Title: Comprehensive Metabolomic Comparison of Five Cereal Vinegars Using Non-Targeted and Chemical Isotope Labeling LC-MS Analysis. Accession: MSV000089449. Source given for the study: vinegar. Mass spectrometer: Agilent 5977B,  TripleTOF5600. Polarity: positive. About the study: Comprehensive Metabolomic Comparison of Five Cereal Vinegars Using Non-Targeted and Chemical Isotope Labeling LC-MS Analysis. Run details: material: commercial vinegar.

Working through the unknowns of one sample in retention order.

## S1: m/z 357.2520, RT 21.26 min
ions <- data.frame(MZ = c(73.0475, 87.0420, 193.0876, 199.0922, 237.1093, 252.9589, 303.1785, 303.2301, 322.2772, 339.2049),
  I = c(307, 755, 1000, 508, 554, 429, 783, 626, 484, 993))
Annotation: No formula scored well. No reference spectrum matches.

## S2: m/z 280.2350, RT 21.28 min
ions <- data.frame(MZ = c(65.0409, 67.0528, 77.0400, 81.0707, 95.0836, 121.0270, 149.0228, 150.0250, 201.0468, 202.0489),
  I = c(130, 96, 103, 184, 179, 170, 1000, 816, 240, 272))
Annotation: Ion formula probably C18H31O2+. The selected precursor is its M+1 isotope peak.

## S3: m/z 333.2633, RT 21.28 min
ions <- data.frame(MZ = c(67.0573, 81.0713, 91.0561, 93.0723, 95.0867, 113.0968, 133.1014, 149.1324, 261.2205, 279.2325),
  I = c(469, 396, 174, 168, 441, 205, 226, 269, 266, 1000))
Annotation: Ion formula probably C18H37O5+. Another ion of the same compound would help confirm this.
Fragment ions: m/z 95.0867 C7H11+; m/z 113.0968 C7H13O+; m/z 133.1014 C10H13+; m/z 149.1324 C11H17+; m/z 261.2205 C18H29O+ (loss of H8O4); m/z 279.2325 C18H31O2+ (loss of 3 H2O)

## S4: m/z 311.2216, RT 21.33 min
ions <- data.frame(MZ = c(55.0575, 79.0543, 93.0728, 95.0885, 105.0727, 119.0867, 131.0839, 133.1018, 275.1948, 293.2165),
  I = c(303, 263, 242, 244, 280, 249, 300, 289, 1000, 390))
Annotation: The ion is C18H31O4+. Much of the strong signal is not assigned to this ion.

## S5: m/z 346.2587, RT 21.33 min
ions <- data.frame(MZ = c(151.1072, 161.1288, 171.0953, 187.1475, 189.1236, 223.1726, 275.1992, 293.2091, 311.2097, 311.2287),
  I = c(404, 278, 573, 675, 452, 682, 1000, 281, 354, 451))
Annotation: Ion formula probably C18H36NO5+. Much of the strong signal is not assigned to this ion.

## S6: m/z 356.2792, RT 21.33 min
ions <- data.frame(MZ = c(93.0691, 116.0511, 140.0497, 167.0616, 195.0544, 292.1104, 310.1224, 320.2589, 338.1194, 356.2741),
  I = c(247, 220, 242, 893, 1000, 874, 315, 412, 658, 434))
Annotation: Ion formula probably C20H38NO4+.

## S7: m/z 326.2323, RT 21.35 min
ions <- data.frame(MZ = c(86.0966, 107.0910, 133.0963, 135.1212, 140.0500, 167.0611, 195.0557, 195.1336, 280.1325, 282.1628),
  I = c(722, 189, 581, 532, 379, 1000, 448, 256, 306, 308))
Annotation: Ion formula probably C18H32NO4+. Much of the strong signal is not assigned to this ion.

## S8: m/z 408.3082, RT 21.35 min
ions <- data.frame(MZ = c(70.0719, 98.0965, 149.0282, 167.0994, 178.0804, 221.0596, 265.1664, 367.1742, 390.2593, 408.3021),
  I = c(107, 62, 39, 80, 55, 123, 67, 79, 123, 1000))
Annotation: Small ions: 98.0965 C6H12N+. No formula scored well. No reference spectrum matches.

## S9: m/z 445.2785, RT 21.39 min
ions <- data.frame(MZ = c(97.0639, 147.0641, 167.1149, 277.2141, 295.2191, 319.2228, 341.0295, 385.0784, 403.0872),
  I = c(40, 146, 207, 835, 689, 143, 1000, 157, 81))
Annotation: Ion formula probably C23H41O8+. A better scan would help confirm this. Much of the strong signal is not assigned to this ion.

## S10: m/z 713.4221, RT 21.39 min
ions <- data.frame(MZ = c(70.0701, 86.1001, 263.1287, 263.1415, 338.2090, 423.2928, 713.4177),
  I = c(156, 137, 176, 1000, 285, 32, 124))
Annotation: Candidate ion formulas, none certain: C39H62NaO10+ (74% of fragment height). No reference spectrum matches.

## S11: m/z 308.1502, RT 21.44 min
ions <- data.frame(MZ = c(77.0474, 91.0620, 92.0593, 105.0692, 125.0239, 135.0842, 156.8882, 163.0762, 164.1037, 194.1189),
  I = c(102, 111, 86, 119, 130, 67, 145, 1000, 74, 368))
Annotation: Candidate ion formulas, none certain: C16H22NO5+ (68% of fragment height). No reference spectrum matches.

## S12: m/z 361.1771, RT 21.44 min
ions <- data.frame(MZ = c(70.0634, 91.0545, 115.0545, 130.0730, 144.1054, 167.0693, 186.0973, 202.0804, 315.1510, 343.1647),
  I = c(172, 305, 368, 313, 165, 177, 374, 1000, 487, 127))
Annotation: Small ions: 115.0545 C9H7+, 91.0545 C7H7+. No formula scored well. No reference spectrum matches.

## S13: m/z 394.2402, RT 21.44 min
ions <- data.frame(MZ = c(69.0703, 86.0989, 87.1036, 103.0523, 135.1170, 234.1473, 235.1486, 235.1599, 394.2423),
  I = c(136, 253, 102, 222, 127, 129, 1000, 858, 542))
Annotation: Small ions: 135.1170 C10H15+, 69.0703 C5H9+. No formula scored well. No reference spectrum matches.

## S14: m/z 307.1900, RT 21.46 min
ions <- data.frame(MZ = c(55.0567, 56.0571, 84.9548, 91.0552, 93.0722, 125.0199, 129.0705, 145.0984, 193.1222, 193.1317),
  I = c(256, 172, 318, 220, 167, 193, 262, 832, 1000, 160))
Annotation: Ion formula probably C18H27O4+.

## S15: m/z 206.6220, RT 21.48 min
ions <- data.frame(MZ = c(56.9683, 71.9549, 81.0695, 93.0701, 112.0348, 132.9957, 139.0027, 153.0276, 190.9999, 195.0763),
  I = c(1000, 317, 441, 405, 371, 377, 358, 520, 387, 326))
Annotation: No formula scored well. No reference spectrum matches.

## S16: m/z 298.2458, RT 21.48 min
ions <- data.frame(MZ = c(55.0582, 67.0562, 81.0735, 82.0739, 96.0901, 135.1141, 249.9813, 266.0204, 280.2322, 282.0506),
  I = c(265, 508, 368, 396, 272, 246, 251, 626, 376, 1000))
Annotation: Ion formula probably C18H33O3+. The selected precursor is its M+1 isotope peak.

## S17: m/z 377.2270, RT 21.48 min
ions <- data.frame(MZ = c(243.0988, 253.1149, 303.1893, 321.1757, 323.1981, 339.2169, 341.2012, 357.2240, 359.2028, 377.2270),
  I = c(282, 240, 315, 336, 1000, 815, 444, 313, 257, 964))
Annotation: Losses from the precursor: HF to 357.2240, 3 H2O to 323.1981. No formula scored well. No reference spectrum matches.

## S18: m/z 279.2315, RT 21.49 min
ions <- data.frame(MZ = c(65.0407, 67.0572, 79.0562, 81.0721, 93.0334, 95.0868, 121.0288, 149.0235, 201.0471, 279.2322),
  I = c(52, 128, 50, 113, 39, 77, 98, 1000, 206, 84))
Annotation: The ion is C18H31O2+. A better scan would help confirm this. Much of the strong signal is not assigned to this ion.

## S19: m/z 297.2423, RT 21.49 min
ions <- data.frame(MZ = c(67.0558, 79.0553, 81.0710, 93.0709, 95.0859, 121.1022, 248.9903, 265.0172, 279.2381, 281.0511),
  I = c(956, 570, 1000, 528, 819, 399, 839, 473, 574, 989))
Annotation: Ion formula probably C18H33O3+. Much of the strong signal is not assigned to this ion.

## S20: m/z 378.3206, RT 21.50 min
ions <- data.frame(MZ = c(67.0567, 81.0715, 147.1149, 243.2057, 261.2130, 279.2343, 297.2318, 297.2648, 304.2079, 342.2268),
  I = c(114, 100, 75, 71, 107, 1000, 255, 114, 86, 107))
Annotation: Candidate ion formulas, none certain: C20H44NO5+ (44% of fragment height). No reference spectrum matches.

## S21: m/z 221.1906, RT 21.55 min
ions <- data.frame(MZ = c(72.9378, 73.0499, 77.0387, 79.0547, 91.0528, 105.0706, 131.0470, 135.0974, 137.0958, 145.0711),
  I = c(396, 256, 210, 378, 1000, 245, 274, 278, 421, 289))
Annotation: The ion is C15H25O+.

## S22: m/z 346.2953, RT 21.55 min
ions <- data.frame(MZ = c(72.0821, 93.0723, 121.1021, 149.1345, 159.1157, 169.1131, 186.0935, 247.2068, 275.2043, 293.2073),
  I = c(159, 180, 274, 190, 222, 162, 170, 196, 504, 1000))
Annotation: Small ions: 121.1021 C9H13+, 72.0821 C4H10N+. No formula scored well. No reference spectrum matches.

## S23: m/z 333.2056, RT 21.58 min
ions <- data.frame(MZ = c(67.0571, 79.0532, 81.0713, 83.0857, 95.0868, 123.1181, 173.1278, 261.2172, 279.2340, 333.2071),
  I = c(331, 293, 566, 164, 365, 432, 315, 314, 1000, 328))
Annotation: Ion C20H29O4+, likely [M+H]+ of C20H28O4; structure open.

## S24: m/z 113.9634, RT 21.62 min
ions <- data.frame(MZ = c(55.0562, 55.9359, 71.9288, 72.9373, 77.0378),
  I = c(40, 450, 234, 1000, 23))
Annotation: Likely inorganic or metal-containing ion.

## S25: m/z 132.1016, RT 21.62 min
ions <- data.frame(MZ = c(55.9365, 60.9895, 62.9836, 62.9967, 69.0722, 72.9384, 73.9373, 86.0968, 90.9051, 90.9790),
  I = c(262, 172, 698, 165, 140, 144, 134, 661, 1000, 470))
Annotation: Ion C6H14NO2+, likely [M+H]+ of C6H13NO2; structure open. Much of the strong signal is not assigned to this ion.

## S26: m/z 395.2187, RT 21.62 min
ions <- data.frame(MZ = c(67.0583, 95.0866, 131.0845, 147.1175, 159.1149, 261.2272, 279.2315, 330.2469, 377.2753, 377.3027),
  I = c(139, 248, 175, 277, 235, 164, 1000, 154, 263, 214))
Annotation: Ion formula probably C23H32NaO4+.

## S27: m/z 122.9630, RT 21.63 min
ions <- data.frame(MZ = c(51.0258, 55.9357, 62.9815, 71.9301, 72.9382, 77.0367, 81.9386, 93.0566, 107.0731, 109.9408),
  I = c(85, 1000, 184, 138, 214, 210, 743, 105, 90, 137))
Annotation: Likely inorganic or metal-containing ion.

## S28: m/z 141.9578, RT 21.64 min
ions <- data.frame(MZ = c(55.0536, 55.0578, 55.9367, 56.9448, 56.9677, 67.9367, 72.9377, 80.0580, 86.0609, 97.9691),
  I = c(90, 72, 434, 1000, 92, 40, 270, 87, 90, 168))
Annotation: Likely inorganic or metal-containing ion.

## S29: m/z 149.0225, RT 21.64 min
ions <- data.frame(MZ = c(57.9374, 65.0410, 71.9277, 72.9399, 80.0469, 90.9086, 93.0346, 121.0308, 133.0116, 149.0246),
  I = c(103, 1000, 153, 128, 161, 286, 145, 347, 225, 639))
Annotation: The ion is C8H5O3+. Much of the strong signal is not assigned to this ion.

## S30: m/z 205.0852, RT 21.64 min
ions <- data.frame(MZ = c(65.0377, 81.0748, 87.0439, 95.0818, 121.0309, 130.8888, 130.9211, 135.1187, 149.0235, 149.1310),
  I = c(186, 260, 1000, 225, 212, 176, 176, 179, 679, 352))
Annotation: Ion formula probably C12H13O3+.
